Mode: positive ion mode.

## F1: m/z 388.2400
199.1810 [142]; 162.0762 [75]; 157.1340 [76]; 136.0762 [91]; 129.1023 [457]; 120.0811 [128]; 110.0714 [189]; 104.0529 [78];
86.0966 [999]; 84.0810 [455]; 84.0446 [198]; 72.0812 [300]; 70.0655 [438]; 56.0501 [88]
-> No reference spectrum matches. No formula scored well. Low-mass fragments fit 157.1340 C8H17N2O+, 136.0762 C8H10NO+, 129.1023 C6H13N2O+, 120.0811 C8H10N+, 110.0714 C5H8N3+, 86.0966 C5H12N+, 84.0810 C5H10N+, 84.0446 C4H6NO+, 72.0812 C4H10N+, 70.0655 C4H8N+, 56.0501 C3H6N+. RT 2.5 min.

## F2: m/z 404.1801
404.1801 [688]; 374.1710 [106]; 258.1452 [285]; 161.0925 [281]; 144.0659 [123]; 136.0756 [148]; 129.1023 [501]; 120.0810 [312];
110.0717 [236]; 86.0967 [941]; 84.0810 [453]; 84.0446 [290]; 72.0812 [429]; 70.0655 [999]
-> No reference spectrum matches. No formula scored well. Precursor loses CH2O to 374.1710. Low-mass fragments fit 161.0925 C6H13N2O3+, 144.0659 C6H10NO3+, 129.1023 C6H13N2O+, 120.0810 C8H10N+, 110.0717 C5H8N3+, 86.0967 C5H12N+, 84.0810 C5H10N+, 84.0446 C4H6NO+, 72.0812 C4H10N+, 70.0655 C4H8N+. RT 2.3 min.

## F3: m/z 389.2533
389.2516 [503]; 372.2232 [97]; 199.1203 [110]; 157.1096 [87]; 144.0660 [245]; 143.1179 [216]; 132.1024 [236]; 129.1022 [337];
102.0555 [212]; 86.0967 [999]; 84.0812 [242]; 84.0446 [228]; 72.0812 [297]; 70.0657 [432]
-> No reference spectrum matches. Candidate ion formulas, none certain: C21H33N4O3+ 0.51. If right, neutral C21H32N4O3, [M+H]+. If C21H33N4O3+: fragment formulas: 144.0660 C6H10NO3+, 143.1179 C7H15N2O+, 132.1024 C6H14NO2+, 129.1022 C6H13N2O+, 102.0555 C4H8NO2+, 86.0967 C5H12N+, 84.0812 C5H10N+, 84.0446 C4H6NO+, 72.0812 C4H10N+, 70.0657 C4H8N+. RT 0.9 min.

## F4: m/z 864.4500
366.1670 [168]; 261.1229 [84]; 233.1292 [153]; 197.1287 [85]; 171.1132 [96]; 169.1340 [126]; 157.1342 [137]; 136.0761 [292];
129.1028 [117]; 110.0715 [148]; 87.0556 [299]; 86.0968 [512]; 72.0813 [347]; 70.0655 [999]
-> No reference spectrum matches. No formula scored well. Low-mass fragments fit 171.1132 C8H15N2O2+, 169.1340 C9H17N2O+, 157.1342 C8H17N2O+, 136.0761 C8H10NO+, 129.1028 C6H13N2O+, 110.0715 C5H8N3+, 87.0556 C3H7N2O+, 86.0968 C5H12N+, 72.0813 C4H10N+, 70.0655 C4H8N+. RT 2.8 min.

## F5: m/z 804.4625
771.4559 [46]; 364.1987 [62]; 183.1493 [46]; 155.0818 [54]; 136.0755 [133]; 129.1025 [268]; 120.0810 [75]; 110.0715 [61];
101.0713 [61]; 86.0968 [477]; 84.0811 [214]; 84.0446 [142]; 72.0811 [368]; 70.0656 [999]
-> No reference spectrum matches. No formula scored well. Low-mass fragments fit 155.0818 C7H11N2O2+, 129.1025 C6H13N2O+, 120.0810 C8H10N+, 110.0715 C5H8N3+, 101.0713 C4H9N2O+, 86.0968 C5H12N+, 84.0811 C5H10N+, 84.0446 C4H6NO+, 72.0811 C4H10N+, 70.0656 C4H8N+. RT 3.5 min.

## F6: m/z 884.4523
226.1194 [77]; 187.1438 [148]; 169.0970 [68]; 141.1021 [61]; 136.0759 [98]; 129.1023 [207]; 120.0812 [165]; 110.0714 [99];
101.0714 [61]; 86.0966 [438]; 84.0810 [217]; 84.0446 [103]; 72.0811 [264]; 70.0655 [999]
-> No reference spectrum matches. No formula scored well. Low-mass fragments fit 136.0759 C8H10NO+, 129.1023 C6H13N2O+, 120.0812 C8H10N+, 110.0714 C5H8N3+, 101.0714 C4H9N2O+, 86.0966 C5H12N+, 84.0810 C5H10N+, 84.0446 C4H6NO+, 72.0811 C4H10N+, 70.0655 C4H8N+. RT 3.1 min.

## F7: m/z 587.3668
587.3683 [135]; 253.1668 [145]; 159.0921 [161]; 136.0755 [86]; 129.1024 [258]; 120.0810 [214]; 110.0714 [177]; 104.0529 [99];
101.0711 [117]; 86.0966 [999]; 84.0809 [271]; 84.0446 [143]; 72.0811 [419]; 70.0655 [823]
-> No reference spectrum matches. Candidate ion formulas, none certain: C31H52N2NaO7+ 0.14. Low-mass fragments fit 159.0921 C10H11N2+, 129.1024 C6H13N2O+, 120.0810 C8H10N+, 110.0714 C5H8N3+, 101.0711 C4H9N2O+, 86.0966 C5H12N+, 84.0809 C5H10N+, 84.0446 C4H6NO+, 72.0811 C4H10N+, 70.0655 C4H8N+. RT 3.2 min.

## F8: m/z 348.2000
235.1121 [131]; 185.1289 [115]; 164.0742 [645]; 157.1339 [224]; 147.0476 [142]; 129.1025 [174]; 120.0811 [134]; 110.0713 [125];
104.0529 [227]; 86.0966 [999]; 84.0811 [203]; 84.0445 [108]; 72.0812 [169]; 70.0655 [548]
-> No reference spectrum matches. No formula scored well. Low-mass fragments fit 157.1339 C8H17N2O+, 129.1025 C6H13N2O+, 120.0811 C8H10N+, 110.0713 C5H8N3+, 86.0966 C5H12N+, 84.0811 C5H10N+, 84.0445 C4H6NO+, 72.0812 C4H10N+, 70.0655 C4H8N+. RT 2.8 min.

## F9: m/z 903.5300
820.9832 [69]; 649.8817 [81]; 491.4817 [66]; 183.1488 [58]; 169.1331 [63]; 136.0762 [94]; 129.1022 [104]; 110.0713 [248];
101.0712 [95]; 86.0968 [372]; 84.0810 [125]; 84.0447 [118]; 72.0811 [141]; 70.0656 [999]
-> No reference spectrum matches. No formula scored well. Low-mass fragments fit 136.0762 C8H10NO+, 129.1022 C6H13N2O+, 110.0713 C5H8N3+, 101.0712 C4H9N2O+, 86.0968 C5H12N+, 84.0810 C5H10N+, 84.0447 C4H6NO+, 72.0811 C4H10N+, 70.0656 C4H8N+. RT 3.4 min.

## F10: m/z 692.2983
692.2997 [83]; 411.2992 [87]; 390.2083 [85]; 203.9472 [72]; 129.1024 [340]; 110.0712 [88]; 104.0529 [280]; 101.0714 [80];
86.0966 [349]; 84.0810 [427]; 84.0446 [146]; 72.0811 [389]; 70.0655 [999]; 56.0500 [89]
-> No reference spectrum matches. No formula scored well. Low-mass fragments fit 129.1024 C6H13N2O+, 110.0712 C5H8N3+, 101.0714 C4H9N2O+, 86.0966 C5H12N+, 84.0810 C5H10N+, 84.0446 C4H6NO+, 72.0811 C4H10N+, 70.0655 C4H8N+, 56.0500 C3H6N+. RT 2.4 min.

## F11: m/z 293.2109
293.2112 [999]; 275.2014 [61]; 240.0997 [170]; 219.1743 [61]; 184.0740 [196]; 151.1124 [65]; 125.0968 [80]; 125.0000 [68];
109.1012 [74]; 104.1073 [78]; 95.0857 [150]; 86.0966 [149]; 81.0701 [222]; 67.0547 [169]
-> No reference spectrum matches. No formula scored well. Precursor loses H2O to 275.2014. Low-mass fragments fit 151.1124 C10H15O+, 125.0968 C8H13O+, 109.1012 C8H13+, 104.1073 C5H14NO+, 95.0857 C7H11+, 86.0966 C5H12N+, 81.0701 C6H9+, 67.0547 C5H7+. RT 6.1 min.

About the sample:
Organism: Mus musculus
Mass spectrometer: Q Exactive
Run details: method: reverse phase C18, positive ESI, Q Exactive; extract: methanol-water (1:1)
Study: ABX 3D Mouse Plates 1-16
MassIVE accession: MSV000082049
